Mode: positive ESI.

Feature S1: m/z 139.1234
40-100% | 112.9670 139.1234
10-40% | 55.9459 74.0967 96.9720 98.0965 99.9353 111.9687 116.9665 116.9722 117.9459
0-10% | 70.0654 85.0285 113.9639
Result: Tentative composition C8H15N2+. This spectrum alone may not be enough to confirm it. Retention 172 s.

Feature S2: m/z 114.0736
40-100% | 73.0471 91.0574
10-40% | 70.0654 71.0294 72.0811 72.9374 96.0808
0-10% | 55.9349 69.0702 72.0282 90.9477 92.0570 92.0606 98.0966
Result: No formula scored well. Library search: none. Retention 134 s.

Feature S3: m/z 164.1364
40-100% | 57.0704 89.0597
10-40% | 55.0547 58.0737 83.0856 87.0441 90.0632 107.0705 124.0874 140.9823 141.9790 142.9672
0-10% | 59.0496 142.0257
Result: No formula scored well. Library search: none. Retention 118 s.

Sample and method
Acquired on: Q Exactive
Study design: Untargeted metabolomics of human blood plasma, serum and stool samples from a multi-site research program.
Sample metadata: run type: blank
Data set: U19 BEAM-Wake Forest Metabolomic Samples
Tags: Serum, Plasma, Fecal
Repository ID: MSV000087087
